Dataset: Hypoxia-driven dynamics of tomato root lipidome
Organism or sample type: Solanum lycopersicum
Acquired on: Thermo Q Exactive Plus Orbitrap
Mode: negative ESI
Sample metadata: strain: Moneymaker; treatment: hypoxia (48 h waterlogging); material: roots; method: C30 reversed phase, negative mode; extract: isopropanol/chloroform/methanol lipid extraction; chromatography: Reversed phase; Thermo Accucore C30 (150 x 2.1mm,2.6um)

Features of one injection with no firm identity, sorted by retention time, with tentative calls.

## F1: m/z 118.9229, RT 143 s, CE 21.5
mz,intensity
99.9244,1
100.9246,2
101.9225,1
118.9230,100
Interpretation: Likely inorganic or metal-containing ion. Confidence 0.80.

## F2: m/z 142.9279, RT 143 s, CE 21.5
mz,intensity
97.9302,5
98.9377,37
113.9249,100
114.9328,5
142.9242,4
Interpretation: Likely inorganic or metal-containing ion. This scan alone may not settle the call. Confidence 0.78.

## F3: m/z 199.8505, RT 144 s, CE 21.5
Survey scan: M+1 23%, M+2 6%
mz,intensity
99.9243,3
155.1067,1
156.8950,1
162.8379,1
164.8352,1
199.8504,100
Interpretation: Likely inorganic or metal-containing ion. Confidence 0.80.

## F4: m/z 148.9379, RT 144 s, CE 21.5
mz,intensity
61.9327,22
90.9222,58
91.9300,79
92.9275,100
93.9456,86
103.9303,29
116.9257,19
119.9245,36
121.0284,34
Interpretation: Likely inorganic or metal-containing ion. Confidence 0.80. The spectrum may be mixed.

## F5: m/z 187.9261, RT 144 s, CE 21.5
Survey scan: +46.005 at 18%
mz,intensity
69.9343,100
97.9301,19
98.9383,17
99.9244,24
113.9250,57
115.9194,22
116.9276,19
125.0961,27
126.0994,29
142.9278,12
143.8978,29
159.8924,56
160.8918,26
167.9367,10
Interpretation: Likely inorganic or metal-containing ion. Confidence 0.80.

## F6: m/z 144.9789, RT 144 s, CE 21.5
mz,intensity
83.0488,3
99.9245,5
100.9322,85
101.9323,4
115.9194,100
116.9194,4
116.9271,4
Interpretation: Likely inorganic or metal-containing ion. Confidence 0.80. The spectrum may be mixed.

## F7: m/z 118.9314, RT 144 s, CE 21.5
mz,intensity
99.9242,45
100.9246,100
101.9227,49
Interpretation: Likely inorganic or metal-containing ion. Confidence 0.80. The spectrum may be mixed.

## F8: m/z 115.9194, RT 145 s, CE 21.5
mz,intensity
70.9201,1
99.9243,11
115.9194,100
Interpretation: Likely inorganic or metal-containing ion. This scan alone may not settle the call. Confidence 0.78.

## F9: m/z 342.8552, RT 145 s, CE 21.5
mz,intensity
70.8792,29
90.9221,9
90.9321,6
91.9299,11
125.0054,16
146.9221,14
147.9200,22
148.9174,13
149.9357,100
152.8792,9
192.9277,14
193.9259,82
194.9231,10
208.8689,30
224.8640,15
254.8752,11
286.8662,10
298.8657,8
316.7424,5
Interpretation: Likely inorganic or metal-containing ion. Confidence 0.80.

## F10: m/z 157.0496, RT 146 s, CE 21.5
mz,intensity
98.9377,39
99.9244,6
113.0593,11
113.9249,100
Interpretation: Likely inorganic or metal-containing ion. Confidence 0.80. The spectrum may be mixed.

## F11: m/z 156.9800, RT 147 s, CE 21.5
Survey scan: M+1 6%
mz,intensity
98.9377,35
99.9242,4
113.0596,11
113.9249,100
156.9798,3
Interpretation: Likely inorganic or metal-containing ion. Confidence 0.80.

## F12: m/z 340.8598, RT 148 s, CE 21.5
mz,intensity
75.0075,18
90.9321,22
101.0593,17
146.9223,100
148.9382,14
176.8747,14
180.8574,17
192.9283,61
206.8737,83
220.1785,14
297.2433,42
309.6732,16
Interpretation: Likely inorganic or metal-containing ion. Confidence 0.80. The spectrum may be mixed.

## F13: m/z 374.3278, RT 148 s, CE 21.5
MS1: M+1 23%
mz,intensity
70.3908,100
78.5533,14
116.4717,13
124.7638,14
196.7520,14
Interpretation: Tentative composition C21H44NO4-. This scan alone may not settle the call. Much of the strong signal is not assigned to this ion.

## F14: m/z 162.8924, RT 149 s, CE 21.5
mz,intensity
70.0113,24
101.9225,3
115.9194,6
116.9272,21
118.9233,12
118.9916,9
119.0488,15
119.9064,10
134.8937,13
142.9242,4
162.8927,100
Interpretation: Likely inorganic or metal-containing ion. This scan alone may not settle the call. Confidence 0.78. The spectrum may be mixed.

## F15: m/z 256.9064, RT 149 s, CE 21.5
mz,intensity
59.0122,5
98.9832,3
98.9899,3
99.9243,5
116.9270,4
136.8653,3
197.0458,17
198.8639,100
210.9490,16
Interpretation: Likely inorganic or metal-containing ion. This scan alone may not settle the call. Confidence 0.78. The spectrum may be mixed.

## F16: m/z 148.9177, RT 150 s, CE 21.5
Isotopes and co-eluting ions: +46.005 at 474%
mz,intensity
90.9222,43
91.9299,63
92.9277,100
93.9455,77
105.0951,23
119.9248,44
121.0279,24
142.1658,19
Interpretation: Likely inorganic or metal-containing ion. Confidence 0.80.

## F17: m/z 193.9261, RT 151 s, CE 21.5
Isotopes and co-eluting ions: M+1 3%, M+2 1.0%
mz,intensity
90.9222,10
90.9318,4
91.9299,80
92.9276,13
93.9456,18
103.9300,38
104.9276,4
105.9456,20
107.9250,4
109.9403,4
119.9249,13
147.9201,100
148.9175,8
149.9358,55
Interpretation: Likely inorganic or metal-containing ion. Confidence 0.80.

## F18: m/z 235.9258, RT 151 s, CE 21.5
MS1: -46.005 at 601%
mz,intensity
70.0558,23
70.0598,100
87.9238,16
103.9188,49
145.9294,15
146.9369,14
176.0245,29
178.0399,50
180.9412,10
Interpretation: Likely inorganic or metal-containing ion. This scan alone may not settle the call. Confidence 0.78.

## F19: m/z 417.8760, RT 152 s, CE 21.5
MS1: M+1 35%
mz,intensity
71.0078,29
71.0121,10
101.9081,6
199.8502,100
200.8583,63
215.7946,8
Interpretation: Likely inorganic or metal-containing ion. Confidence 0.80.
